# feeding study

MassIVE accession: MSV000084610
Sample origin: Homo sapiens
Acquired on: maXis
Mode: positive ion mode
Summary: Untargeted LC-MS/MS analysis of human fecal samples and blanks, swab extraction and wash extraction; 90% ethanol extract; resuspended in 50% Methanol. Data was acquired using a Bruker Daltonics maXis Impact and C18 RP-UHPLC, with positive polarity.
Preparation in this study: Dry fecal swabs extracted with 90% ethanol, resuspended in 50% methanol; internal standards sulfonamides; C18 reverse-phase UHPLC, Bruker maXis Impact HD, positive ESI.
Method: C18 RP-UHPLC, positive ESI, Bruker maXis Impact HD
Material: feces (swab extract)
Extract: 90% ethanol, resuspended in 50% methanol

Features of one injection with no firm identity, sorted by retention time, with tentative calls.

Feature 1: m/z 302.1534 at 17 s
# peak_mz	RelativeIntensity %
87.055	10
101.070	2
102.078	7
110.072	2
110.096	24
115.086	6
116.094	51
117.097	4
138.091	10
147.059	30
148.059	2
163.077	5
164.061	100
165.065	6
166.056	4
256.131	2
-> By mass alone: 115.086 C5H11N2O+, 87.055 C3H7N2O+. Tentative formulas, best first: C13H24N3O3S+, score 0.11.

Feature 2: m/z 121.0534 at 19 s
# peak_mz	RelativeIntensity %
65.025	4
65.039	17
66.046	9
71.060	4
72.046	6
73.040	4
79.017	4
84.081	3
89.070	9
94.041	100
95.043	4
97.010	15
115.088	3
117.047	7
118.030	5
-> By mass alone: 65.039 C5H5+.

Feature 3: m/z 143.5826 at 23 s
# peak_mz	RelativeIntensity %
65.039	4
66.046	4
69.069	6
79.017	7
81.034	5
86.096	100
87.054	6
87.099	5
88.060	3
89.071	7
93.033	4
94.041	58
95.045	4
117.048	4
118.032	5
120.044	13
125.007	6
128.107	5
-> No confident match or formula.

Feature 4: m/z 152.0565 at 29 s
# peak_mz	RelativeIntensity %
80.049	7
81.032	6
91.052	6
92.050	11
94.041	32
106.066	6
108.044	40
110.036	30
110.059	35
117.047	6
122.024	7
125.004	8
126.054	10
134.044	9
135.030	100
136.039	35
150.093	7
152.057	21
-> The ion is C5H6N5O+. Likely class: Imidazopyrimidines. A better scan would help confirm this. (p = 0.97).
Fragment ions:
152.057 = C5H6N5O+ precursor
135.030 = C5H3N4O+
110.036 = C4H4N3O+
94.041 = C4H4N3+

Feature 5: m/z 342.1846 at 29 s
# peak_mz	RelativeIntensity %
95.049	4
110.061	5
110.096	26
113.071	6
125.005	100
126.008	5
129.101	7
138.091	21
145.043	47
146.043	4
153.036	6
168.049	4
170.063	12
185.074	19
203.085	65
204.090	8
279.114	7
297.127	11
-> Ion formula probably C16H28N3O3S+. (p = 0.69).
Fragment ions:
297.127 = C14H21N2O3S+
279.114 = C14H19N2O2S+
203.085 = C8H15N2O2S+
185.074 = C8H13N2OS+
170.063 = C8H12NOS+
168.049 = C8H10NOS+
153.036 = C8H9OS+
145.043 = C5H9N2OS+
138.091 = C8H12NO+
129.101 = C6H13N2O+
125.005 = C6H5OS+
113.071 = C5H9N2O+
110.096 = C7H12N+
110.061 = C6H8NO+
95.049 = C6H7O+

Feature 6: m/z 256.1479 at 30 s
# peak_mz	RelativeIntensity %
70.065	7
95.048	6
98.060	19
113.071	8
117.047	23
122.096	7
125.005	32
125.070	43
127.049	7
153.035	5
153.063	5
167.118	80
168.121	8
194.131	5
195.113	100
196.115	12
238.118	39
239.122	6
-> Ion formula probably C11H19N4O3+. What was isolated is the M+1 isotope of that ion. (p = 0.72)

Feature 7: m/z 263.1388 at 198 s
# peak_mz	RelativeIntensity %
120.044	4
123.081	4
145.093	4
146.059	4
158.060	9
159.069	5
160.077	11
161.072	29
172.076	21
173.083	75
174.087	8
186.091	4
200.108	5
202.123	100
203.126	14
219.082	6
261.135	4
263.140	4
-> Losses from the precursor: C3H9NO2 to 172.076. Tentative formulas, best first: C14H19N2O3+, score 0.87. Under C14H19N2O3+: peaks explained: 202.123 C13H16NO+, 200.108 C13H14NO+, 172.076 C11H10NO+, 161.072 C9H9N2O+, 160.077 C10H10NO+, 158.060 C10H8NO+.

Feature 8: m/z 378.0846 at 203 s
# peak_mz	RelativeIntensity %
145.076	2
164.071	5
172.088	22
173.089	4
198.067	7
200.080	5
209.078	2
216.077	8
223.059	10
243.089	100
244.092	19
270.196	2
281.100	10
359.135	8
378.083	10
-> No annotation.

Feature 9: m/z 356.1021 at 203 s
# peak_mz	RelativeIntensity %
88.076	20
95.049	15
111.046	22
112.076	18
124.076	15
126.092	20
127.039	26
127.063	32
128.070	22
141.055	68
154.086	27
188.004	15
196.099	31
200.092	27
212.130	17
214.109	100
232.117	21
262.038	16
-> By mass alone: 111.046 C6H7O2+, 88.076 C4H10NO+. Tentative formulas, best first: C12H22NO9S+, score 0.43; C15H18NO9+, score 0.08.

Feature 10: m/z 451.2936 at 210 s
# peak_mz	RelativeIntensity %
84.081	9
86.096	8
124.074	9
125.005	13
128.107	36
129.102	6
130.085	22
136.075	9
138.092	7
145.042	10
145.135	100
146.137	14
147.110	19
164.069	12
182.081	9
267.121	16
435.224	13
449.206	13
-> By mass alone: 86.096 C5H12N+, 84.081 C5H10N+.

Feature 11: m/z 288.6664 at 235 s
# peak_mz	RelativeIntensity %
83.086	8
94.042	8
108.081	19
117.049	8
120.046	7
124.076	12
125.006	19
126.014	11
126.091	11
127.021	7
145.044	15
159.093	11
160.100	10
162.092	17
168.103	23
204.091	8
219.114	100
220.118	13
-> By mass alone: 83.086 C6H11+.

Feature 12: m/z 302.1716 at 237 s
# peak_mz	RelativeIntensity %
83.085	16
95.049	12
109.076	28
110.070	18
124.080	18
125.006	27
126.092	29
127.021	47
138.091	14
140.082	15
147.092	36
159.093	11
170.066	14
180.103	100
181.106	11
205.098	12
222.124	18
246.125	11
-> Ion formula probably C13H24N3O5+. This spectrum alone may not be enough to confirm it. (p = 0.55).
Fragment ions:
222.124 = C11H16N3O2+
205.098 = C11H13N2O2+
180.103 = C10H14NO2+
159.093 = C10H11N2+
147.092 = C9H11N2+
140.082 = C6H10N3O+
138.091 = C8H12NO+
126.092 = C7H12NO+
110.070 = C5H8N3+
109.076 = C6H9N2+
95.049 = C6H7O+
83.085 = C6H11+

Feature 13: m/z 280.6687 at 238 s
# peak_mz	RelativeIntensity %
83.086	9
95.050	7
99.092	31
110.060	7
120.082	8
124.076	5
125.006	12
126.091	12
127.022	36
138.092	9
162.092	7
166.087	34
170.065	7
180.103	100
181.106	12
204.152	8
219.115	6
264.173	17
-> Unknown.

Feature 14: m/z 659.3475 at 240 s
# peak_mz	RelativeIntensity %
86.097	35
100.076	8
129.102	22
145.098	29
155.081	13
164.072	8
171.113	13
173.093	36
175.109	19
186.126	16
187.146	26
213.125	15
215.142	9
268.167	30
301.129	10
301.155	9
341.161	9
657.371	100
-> By mass alone: 86.097 C5H12N+. Possible markers: 86.097 (leucine or isoleucine immonium).

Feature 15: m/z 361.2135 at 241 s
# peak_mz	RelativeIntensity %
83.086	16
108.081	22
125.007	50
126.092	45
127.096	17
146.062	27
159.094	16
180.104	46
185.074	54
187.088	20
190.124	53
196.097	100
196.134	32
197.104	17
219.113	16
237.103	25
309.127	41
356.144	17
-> Ion formula probably C20H29N2O4+. Another ion of the same compound would help confirm this. (p = 0.52).
Fragment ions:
219.113 = C12H15N2O2+
196.134 = C11H18NO2+
196.097 = C10H14NO3+
190.124 = C12H16NO+
187.088 = C11H11N2O+
180.104 = C10H14NO2+
126.092 = C7H12NO+
108.081 = C7H10N+
83.086 = C6H11+

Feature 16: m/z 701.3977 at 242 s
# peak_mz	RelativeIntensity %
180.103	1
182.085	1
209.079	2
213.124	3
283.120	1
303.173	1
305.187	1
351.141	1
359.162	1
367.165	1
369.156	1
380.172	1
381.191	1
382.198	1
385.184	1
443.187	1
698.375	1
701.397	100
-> Tentatively HO-PEG15-OH, OCCOCCOCCOCCOCCOCCOCCOCCOCCOCCOCCOCCOCCOCCOCCO or a related isomer (C30H62O16, [M+Na]+). Another ion of the same compound would help confirm this. (p = 0.62).
Fragment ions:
701.397 = C30H62NaO16+ precursor
369.156 = C18H25O8+
283.120 = C14H19O6+

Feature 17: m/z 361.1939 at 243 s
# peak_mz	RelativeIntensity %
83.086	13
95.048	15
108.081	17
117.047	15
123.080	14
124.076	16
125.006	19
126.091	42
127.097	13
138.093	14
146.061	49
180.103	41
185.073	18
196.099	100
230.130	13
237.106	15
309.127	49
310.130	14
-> By mass alone: 83.086 C6H11+.

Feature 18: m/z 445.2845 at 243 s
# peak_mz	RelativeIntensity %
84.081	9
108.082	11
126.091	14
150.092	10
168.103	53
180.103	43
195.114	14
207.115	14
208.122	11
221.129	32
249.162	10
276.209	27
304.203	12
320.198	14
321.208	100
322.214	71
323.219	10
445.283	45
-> By mass alone: 108.082 C7H10N+, 84.081 C5H10N+. Tentative formulas, best first: C22H42N2O5P+, score 0.11.

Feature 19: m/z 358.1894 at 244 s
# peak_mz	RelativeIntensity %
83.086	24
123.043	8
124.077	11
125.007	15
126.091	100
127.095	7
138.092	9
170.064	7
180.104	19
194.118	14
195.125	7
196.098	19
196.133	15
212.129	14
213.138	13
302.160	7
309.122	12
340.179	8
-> Losses from the precursor: C6H10O4 to 212.129, C6H10O5 to 196.133. Tentative formulas, best first: C17H28NO7+, score 0.73. Under C17H28NO7+: peaks explained: 340.179 C17H26NO6+, 302.160 C14H24NO6+, 212.129 C11H18NO3+, 196.133 C11H18NO2+, 196.098 C10H14NO3+, 194.118 C11H16NO2+, 170.064 C4H12NO6+, 138.092 C8H12NO+, 126.091 C7H12NO+, 125.007 C2H5O6+, 124.077 C7H10NO+, 83.086 C6H11+.

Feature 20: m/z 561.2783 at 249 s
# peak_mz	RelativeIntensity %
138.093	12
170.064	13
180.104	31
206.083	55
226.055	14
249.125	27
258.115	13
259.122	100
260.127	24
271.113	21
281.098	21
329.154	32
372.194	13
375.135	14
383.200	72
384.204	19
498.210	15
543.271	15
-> By mass alone: 138.093 C8H12NO+. Tentative formulas, best first: C24H41N4O11+, score 0.18; C29H41N2O9+, score 0.08.

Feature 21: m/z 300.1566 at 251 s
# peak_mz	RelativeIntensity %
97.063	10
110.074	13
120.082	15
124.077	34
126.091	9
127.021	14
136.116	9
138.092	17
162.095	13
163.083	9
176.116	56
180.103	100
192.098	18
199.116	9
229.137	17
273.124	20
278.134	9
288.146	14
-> Tentative formulas, best first: C13H22N3O5+, score 0.13.

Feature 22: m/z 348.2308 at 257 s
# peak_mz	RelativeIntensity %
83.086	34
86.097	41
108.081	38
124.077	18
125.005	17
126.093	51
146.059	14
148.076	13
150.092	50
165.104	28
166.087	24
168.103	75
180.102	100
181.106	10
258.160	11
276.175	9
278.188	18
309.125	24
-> By mass alone: 126.093 C7H12NO+, 124.077 C7H10NO+, 86.097 C5H12N+, 83.086 C6H11+. Possible markers: 86.097 (leucine or isoleucine immonium). Tentative formulas, best first: C19H30N3O3+, score 0.08.

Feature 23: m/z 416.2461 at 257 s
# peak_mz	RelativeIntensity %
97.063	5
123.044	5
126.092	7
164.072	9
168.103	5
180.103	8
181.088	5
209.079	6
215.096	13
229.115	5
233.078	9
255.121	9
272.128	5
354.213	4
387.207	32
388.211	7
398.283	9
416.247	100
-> Tentative formulas, best first: C21H38NO5S+, score 0.11.

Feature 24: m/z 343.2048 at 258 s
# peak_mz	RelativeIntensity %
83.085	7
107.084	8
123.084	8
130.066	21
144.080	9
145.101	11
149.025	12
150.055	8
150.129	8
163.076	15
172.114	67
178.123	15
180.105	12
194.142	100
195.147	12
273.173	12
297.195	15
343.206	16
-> By mass alone: 150.129 C10H16N+, 83.085 C6H11+. Tentative formulas, best first: C20H27N2O3+, score 0.43.

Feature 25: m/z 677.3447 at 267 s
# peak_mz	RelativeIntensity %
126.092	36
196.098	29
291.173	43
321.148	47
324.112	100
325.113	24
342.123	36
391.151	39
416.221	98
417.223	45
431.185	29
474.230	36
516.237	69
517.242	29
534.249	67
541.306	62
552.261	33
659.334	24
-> Losses from the precursor: H2O to 659.334. Tentative formulas, best first: C38H49N2O9+, score 0.17.
